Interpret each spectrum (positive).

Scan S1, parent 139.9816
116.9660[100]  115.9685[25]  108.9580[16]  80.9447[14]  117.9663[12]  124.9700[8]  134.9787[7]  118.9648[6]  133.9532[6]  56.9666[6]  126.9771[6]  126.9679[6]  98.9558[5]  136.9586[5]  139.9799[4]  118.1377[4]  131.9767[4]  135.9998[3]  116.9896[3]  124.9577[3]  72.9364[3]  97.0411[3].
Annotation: Reads as inorganic or metal-containing ion. Elutes at 5.1 min.

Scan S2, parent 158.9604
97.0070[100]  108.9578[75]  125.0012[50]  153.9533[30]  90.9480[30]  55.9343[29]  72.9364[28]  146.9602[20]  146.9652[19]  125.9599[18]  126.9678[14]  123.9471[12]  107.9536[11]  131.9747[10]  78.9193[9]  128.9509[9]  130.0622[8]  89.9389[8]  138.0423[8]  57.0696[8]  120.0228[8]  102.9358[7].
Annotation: Reads as inorganic or metal-containing ion. Elutes at 5.1 min.

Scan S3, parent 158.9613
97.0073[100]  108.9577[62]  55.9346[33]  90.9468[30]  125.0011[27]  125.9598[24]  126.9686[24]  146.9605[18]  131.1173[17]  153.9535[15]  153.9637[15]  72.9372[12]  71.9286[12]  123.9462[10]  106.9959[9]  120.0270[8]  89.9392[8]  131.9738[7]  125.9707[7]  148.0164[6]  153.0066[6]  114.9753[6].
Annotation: Reads as inorganic or metal-containing ion. Elutes at 5.2 min.

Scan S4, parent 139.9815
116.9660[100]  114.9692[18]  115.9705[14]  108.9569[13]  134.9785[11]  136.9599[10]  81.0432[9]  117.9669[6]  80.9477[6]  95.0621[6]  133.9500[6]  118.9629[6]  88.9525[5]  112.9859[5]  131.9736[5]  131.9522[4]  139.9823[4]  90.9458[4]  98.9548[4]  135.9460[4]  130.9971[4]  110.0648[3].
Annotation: Reads as inorganic or metal-containing ion. Elutes at 5.2 min.

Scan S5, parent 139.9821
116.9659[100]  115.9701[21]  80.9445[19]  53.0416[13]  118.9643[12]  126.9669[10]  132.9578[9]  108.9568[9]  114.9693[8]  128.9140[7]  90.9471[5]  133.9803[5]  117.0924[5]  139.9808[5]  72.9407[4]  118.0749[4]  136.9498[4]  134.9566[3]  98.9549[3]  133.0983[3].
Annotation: Reads as inorganic or metal-containing ion. Elutes at 5.2 min.

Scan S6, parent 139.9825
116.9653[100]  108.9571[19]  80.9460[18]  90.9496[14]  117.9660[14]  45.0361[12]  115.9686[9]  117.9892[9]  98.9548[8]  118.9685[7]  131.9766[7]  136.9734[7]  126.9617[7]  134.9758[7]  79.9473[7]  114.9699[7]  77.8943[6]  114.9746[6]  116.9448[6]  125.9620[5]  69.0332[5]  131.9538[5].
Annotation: Reads as inorganic or metal-containing ion. Elutes at 5.2 min.

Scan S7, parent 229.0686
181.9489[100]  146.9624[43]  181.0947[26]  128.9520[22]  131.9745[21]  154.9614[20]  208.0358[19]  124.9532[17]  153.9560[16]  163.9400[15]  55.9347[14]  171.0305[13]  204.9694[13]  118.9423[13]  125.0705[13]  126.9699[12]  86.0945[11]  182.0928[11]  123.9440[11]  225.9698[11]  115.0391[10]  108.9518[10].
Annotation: By mass alone: 115.0391 C5H7O3+. Elutes at 5.2 min.

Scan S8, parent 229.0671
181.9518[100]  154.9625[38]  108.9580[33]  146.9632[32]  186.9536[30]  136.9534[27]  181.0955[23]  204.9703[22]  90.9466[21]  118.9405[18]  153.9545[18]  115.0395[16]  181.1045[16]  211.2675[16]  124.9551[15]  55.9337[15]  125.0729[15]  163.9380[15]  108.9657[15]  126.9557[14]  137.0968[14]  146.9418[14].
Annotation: By mass alone: 115.0395 C5H7O3+. Elutes at 5.2 min.

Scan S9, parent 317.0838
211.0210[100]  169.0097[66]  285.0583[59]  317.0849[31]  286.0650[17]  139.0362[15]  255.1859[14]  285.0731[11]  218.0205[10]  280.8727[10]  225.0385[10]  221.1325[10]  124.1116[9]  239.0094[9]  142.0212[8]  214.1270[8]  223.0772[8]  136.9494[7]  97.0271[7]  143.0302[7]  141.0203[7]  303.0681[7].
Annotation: Neutral losses: CH4O to 285.0583. Elutes at 5.3 min.

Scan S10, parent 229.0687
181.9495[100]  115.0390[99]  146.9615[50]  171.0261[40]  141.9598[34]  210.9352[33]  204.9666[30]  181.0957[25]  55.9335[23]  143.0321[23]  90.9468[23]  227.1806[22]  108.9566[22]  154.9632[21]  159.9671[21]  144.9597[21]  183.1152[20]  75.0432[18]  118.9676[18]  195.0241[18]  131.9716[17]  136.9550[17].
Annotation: The ion at 115.0390 would be the monomer if this is a proton-bound dimer. By mass alone: 115.0390 C5H7O3+, 75.0432 C3H7O2+. Elutes at 5.3 min.

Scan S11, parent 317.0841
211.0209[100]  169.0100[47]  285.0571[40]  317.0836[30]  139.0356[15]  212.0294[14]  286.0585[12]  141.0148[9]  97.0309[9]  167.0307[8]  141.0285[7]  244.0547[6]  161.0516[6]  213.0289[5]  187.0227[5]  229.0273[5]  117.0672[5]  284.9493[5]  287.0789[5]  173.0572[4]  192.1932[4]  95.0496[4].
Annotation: Candidate ion formulas, none certain: C11H18NaO9+ (63% of fragment height). Elutes at 5.3 min.

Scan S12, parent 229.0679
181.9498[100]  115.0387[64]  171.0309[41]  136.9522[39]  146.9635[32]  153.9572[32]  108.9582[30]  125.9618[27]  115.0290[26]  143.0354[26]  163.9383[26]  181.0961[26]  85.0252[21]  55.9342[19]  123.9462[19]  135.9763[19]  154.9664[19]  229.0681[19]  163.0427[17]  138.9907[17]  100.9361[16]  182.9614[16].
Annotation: The ion at 115.0387 would be the monomer if this is a proton-bound dimer. By mass alone: 115.0387 C5H7O3+. Elutes at 5.3 min.

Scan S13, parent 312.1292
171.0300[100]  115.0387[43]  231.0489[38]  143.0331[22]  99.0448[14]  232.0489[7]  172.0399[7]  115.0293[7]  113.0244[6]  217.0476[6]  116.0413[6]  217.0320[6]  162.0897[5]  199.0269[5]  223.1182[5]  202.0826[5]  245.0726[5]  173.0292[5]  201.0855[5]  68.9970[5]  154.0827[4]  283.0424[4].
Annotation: By mass alone: 115.0387 C5H7O3+, 99.0448 C5H7O2+. Elutes at 5.3 min.

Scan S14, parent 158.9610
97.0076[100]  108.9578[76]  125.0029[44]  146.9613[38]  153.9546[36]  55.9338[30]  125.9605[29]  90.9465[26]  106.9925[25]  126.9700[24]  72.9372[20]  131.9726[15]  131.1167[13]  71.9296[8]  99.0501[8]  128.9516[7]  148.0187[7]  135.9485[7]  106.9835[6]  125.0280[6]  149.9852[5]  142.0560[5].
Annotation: Reads as inorganic or metal-containing ion. Elutes at 5.3 min.

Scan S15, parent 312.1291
171.0296[100][C7H7O5+ loss of C4H15NO4]  115.0391[59][C5H7O3+ loss of C6H15NO6]  231.0489[47][C9H11O7+ loss of C2H11NO2]  143.0343[20][C6H7O4+ loss of C5H15NO5]  245.0661[12][C10H13O7+ loss of CH9NO2]  172.0363[11]  217.0342[8][C8H9O7+ loss of C3H13NO2]  99.0455[6]  161.0420[6]  129.0567[6]  172.0473[6]  186.0569[5]  232.0509[5]  217.0820[5]  187.0603[5][C8H11O5+ loss of C3H11NO4]  204.1104[5]  310.3237[5]  137.0251[4]  310.1323[4]  128.0527[4]  141.0603[4]  292.1272[4].
Annotation: Best ion formula, uncertain: C11H22NO9+. Elutes at 5.3 min.
Chance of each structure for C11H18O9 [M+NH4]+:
COC(=O)C(OC)(OC)C1OC(=O)C(OC)(OC)C1O 0.26
none of these 0.74

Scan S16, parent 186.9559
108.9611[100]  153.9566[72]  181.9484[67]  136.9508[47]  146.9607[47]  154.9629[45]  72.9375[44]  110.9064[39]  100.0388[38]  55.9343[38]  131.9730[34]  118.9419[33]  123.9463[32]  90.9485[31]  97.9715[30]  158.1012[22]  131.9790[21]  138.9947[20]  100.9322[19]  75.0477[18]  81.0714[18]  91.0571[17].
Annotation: Best ion formula, uncertain: C4H5Cl2O4+. Some main peaks are unassigned, so the spectrum may be mixed. Elutes at 5.3 min.

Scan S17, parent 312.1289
171.0283[100][C7H7O5+ loss of C4H15NO4]  115.0391[37][C5H7O3+ loss of C6H15NO6]  231.0502[30][C9H11O7+ loss of C2H11NO2]  143.0341[16][C6H7O4+ loss of C5H15NO5]  172.0315[7]  245.0645[6][C10H13O7+ loss of CH9NO2]  161.0432[6]  99.0442[4][C5H7O2+]  173.0323[4]  217.0330[4][C8H9O7+ loss of C3H13NO2]  138.0451[4]  201.0771[4]  113.0255[3]  232.0519[3]  71.0257[3]  226.9653[3].
Annotation: Best ion formula, uncertain: C11H22NO9+. Elutes at 5.3 min.
Chance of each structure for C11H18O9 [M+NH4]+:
COC(=O)C(OC)(OC)C1OC(=O)C(OC)(OC)C1O 0.26
none of these 0.74

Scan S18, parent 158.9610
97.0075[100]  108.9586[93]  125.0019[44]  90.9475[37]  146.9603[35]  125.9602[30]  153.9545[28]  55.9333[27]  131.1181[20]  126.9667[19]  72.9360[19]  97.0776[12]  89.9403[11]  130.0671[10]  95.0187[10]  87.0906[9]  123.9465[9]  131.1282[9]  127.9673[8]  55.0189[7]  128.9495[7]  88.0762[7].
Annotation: Reads as inorganic or metal-containing ion. Elutes at 5.4 min.

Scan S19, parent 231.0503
115.0390[100][C5H7O3+ loss of C4H4O4]  171.0289[30][C7H7O5+ loss of C2H4O2]  143.0339[24][C6H7O4+ loss of C3H4O3]  99.0441[18][C5H7O2+ loss of C4H4O5]  68.9958[8]  47.0491[7][C2H7O+ loss of C7H4O6]  157.9980[6]  138.0261[5]  75.0446[5][C3H7O2+ loss of C6H4O5]  100.0464[5]  172.0325[5]  187.0936[4]  61.0294[3]  116.0424[3].
Annotation: Likely formula C9H10O7 ([M+H]+, ion C9H11O7+). Elutes at 5.4 min.
Chance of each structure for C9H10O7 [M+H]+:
dimethyl (2S)-4-methoxy-5-oxo-2H-furan-2,3-dicarboxylate, COC(=O)C1=C(OC)C(=O)OC1C(=O)OC 0.07
COC(=O)C1=CC(=O)OC1(OC)C(=O)OC (in silico) 0.03
none of these 0.90

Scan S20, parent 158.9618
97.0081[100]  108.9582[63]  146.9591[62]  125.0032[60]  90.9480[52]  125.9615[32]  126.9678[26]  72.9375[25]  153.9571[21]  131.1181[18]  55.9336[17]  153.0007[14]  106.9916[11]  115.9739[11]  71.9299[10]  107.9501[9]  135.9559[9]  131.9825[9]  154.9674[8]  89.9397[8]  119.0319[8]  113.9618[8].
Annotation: Reads as inorganic or metal-containing ion. Elutes at 5.4 min.

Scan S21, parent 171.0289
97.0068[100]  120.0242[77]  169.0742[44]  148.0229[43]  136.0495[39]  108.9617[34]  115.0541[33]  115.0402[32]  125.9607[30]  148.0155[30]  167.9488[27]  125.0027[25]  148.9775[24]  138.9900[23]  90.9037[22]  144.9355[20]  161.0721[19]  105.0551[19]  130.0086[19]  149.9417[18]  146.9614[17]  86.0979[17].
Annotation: By mass alone: 105.0551 C4H9O3+. Elutes at 5.4 min.

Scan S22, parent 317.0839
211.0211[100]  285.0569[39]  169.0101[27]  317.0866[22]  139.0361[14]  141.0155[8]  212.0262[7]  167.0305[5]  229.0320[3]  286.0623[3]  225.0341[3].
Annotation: No confident match or formula. Elutes at 5.4 min.

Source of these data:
Species: Dictyotales
Instrument: UHPLC-ESI-MS qTof
Preparation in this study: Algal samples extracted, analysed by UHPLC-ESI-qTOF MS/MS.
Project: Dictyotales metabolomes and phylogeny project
Keywords: Dictyotales, Biogeography, Chemotaxonomy, Phylogeny
